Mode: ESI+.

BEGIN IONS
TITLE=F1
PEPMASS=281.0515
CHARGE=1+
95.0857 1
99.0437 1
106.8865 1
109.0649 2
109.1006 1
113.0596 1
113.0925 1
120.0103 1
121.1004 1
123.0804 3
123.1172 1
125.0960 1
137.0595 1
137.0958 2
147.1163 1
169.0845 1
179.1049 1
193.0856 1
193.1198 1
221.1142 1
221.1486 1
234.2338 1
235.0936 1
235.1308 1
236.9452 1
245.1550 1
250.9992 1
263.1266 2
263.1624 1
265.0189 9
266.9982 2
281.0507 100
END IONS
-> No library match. No formula scored well. Retention time: 23 s.

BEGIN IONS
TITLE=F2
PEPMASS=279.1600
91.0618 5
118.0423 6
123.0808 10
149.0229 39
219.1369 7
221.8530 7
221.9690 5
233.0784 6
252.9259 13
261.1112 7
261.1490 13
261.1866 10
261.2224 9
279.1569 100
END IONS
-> Fragment formulas: 261.1490 C16H21O3+, 149.0229 C8H5O3+. Ion C16H23O4+, likely [M+H]+ of C16H22O4; structure open. Likely class: Benzene and substituted derivatives. Confidence 0.78. Retention time: 29 s.

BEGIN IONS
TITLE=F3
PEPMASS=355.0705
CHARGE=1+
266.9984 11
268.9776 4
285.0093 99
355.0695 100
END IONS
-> Likely siloxane background ion. Confidence 0.95. Retention time: 66 s.

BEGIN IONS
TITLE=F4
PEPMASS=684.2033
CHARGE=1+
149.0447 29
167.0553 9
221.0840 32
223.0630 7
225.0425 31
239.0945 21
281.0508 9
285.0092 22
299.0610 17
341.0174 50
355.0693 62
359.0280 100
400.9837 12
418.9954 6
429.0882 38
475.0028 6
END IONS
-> Likely siloxane background ion. Confidence 0.95. Retention time: 81 s.

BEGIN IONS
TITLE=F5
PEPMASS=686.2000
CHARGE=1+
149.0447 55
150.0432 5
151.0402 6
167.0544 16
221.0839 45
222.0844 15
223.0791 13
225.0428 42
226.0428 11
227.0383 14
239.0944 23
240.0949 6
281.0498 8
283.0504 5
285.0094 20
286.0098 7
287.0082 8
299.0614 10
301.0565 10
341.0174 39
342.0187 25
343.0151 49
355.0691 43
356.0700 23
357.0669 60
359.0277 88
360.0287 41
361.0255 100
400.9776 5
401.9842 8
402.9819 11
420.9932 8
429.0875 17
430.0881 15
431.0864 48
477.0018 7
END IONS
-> Likely siloxane background ion. Confidence 0.95. Retention time: 92 s.

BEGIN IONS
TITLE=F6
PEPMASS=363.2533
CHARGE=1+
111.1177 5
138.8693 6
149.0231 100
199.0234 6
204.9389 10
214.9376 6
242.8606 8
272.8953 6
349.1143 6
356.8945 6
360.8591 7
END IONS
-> Fragments: 149.0231 C8H5O3+, 111.1177 C8H15+. Tentatively Diheptyl phthalate, CCCCCCCOC(=O)c1ccccc1C(=O)OCCCCCCC or a related isomer (C22H34O4, [M+H]+). Likely class: Benzene and substituted derivatives. Confidence 0.69. Retention time: 106 s.
Possible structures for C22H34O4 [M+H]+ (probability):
- Diheptyl phthalate, CCCCCCCOC(=O)c1ccccc1C(=O)OCCCCCCC (35%)
- Diisoheptyl phthalate, CC(C)CCCCOC(=O)c1ccccc1C(=O)OCCCCC(C)C (6%)
- other (59%)

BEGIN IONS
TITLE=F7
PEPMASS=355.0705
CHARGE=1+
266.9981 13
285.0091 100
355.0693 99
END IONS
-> Likely siloxane background ion. Confidence 0.95. Retention time: 130 s.

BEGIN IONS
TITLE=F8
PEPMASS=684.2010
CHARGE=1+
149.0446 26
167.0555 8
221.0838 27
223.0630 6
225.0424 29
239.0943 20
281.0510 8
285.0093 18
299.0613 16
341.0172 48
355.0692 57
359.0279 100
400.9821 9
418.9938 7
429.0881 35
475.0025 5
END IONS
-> Likely siloxane background ion. Confidence 0.95. Retention time: 145 s.

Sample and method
Organism: Homo sapiens
Acquired on: LTQ Orbitrap Velos
Study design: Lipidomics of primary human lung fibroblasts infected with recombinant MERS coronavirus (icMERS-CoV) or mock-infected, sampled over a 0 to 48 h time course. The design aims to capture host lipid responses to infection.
Material: primary lung fibroblasts
Time: 36 h
Method: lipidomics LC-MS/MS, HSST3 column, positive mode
Treatment: mock infection (control)
Title: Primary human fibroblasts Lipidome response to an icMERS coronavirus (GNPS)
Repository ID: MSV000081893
